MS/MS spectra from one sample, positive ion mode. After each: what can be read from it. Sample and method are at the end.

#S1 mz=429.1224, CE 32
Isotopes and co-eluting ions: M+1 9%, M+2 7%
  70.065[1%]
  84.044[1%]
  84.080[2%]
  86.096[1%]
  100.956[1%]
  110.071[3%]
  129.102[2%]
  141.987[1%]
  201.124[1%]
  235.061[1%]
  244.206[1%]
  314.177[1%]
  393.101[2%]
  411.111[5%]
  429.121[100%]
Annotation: Losses from the precursor: 2 H2O to 393.101. Fragments with one fitting formula: 129.102 C6H13N2O+, 110.071 C5H8N3+, 86.096 C5H12N+, 84.080 C5H10N+, 70.065 C4H8N+. Often a marker: 110.071 (histidine immonium), 86.096 (leucine or isoleucine immonium), 84.080 (lysine or pipecolate immonium); isomers are possible. Observed at 4.1 min.

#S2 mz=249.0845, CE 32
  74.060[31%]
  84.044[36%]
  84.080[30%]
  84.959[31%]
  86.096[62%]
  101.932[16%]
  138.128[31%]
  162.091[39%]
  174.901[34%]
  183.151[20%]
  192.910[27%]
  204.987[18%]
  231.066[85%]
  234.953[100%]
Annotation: Fragments with one fitting formula: 84.044 C4H6NO+, 74.060 C3H8NO+. Often a marker: 84.044 (glutamate or glutamine fragment); isomers are possible. Observed at 4.0 min.

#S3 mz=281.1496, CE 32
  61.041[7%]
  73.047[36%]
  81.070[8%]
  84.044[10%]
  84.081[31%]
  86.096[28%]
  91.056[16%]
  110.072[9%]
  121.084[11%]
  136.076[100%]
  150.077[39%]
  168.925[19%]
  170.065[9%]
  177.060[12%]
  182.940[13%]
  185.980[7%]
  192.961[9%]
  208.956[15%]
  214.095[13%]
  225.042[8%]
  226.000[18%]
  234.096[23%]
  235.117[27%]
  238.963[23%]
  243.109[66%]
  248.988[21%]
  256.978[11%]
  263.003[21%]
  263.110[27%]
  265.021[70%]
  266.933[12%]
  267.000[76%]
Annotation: Tentative composition C14H21N2O4+. Much of the strong signal is not assigned to this ion. Observed at 3.9 min.

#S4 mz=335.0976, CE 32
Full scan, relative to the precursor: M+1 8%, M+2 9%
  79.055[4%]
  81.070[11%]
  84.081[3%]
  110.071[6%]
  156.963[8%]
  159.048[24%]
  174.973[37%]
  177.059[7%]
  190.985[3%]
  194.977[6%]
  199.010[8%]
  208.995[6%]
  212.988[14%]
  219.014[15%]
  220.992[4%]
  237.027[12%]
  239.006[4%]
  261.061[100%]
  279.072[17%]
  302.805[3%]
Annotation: Fragments with one fitting formula: 110.071 C5H8N3+, 81.070 C6H9+. Ranked ion formulas (unconfirmed): C14H23O5S2+, score 0.14. Observed at 4.1 min.

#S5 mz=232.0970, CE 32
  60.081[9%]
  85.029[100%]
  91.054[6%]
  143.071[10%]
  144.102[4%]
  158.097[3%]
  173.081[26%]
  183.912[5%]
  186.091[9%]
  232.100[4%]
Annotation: Tentative composition C13H14NO3+. The spectrum may be mixed. Observed at 4.0 min.
Annotated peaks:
  85.029 C4H5O2+ (C9H9NO lost)
  91.054 C7H7+ (C6H7NO3 lost)
  143.071 C7H11O3+ (C6H3N lost)
  186.091 C12H12NO+ (CH2O2 lost)

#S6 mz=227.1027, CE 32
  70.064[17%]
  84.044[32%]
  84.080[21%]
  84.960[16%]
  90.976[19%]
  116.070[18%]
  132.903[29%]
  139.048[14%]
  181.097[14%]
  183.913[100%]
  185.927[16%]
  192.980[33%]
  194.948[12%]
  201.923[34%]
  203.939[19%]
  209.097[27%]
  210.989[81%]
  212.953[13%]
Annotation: Tentative composition C10H15N2O4+. The spectrum may be mixed. Observed at 4.0 min.

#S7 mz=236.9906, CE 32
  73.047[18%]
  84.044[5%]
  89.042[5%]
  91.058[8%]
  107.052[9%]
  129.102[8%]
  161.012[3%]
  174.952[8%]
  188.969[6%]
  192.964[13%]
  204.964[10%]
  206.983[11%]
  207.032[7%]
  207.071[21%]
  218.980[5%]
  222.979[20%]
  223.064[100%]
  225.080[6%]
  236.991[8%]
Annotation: Reads as siloxane background ion. The spectrum may be mixed. Observed at 4.0 min.

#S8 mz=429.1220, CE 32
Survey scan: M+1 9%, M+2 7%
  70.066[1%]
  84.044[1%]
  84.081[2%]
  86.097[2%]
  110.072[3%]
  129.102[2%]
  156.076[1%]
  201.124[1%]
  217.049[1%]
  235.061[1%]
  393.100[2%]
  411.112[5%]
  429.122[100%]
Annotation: Losses from the precursor: H2O to 411.112, 2 H2O to 393.100. Fragments with one fitting formula: 129.102 C6H13N2O+, 110.072 C5H8N3+, 86.097 C5H12N+, 84.081 C5H10N+, 84.044 C4H6NO+, 70.066 C4H8N+. Often a marker: 110.072 (histidine immonium), 86.097 (leucine or isoleucine immonium), 84.081 (lysine or pipecolate immonium); isomers are possible. Observed at 4.1 min.

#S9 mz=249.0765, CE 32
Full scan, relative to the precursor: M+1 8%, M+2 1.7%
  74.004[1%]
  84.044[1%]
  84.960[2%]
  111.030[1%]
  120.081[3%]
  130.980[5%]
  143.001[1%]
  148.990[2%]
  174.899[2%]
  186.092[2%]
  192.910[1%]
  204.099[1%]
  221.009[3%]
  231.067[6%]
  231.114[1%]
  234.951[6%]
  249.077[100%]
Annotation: Losses from the precursor: H2O to 231.067. Observed at 4.0 min.

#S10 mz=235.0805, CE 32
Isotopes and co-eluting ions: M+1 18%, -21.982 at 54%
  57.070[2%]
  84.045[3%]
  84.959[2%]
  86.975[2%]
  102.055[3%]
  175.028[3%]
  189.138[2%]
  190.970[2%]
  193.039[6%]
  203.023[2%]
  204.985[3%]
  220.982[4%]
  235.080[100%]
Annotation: Tentative composition C8H12N4NaO3+. This ion alone may not settle the call. Observed at 3.9 min.

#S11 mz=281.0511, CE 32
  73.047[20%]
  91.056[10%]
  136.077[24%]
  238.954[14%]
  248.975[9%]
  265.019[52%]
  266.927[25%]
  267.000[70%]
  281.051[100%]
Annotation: Reads as siloxane background ion. A better scan would help confirm this. Observed at 4.0 min.

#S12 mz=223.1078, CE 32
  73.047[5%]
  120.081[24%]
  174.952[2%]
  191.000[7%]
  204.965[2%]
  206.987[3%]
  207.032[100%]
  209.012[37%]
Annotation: Ion formula C11H15N2O3+; adduct and structure open. Much of the strong signal is not assigned to this ion. The spectrum may be mixed. Observed at 4.0 min.

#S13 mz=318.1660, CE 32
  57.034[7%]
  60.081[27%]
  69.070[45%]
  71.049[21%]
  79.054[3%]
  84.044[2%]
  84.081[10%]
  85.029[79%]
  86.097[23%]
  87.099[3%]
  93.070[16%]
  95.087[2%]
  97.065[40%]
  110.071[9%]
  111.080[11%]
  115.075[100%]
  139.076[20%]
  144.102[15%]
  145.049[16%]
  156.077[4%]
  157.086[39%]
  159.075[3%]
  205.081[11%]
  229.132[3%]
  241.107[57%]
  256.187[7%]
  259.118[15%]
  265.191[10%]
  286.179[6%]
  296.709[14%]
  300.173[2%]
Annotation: Ion C13H24N3O6+, likely [M+H]+ of C13H23N3O6; structure open. The spectrum may be mixed. Observed at 4.1 min.
Annotated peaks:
  57.034 C3H5O+
  60.081 C3H10N+
  69.070 C5H9+
  71.049 C4H7O+
  84.081 C5H10N+
  85.029 C4H5O2+
  86.097 C5H12N+
  93.070 C7H9+
  97.065 C6H9O+
  110.071 C5H8N3+
  111.080 C7H11O+
  115.075 C6H11O2+
  139.076 C8H11O2+ (C5H13N3O4 lost)
  144.102 C7H14NO2+ (C6H10N2O4 lost)
  145.049 C6H9O4+ (C7H15N3O2 lost)
  156.077 C6H10N3O2+ (C7H14O4 lost)
  157.086 C8H13O3+ (C5H11N3O3 lost)
  241.107 C12H17O5+ (CH7N3O lost)
  259.118 C12H19O6+ (CH5N3 lost)

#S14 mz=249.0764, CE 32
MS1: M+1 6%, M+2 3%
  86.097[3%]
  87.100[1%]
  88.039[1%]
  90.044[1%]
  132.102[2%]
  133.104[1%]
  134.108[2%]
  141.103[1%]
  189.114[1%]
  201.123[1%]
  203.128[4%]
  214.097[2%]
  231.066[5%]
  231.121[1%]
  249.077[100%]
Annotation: Losses from the precursor: H2O to 231.066. Fragments with one fitting formula: 141.103 C7H13N2O+, 132.102 C6H14NO2+, 88.039 C3H6NO2+, 86.097 C5H12N+. Often a marker: 86.097 (leucine or isoleucine immonium); isomers are possible. Observed at 3.9 min.

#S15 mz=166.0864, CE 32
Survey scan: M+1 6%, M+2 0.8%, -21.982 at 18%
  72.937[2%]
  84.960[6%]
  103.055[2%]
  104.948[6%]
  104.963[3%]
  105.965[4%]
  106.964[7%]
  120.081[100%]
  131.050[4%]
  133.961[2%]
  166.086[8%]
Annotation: Ion formula C9H12NO2+; adduct and structure open. A better scan would help confirm this. Observed at 4.1 min.
Annotated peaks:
  120.081 C8H10N+ (CH2O2 lost)
  166.086 C9H12NO2+ precursor

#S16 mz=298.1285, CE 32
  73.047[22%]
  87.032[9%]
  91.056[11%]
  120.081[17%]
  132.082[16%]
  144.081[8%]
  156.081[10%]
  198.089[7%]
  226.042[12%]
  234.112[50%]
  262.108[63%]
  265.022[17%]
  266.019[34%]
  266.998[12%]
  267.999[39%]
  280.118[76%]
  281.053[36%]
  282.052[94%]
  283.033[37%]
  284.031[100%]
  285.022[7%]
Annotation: Tentative composition C14H20NO6+. Much of the strong signal is not assigned to this ion. The spectrum may be mixed. Observed at 4.0 min.

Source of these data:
Instrument: Thermo Q Exactive HF-X Orbitrap
Study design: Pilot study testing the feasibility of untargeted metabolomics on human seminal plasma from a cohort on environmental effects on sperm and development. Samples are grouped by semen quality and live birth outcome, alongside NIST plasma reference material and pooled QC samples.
Run details: run type: pooled QC; chromatography: Reversed phase; Acquity UPLC HSS T3 C18 (100 x 2.1mm, 1.8um); material: Seminal plasma
Data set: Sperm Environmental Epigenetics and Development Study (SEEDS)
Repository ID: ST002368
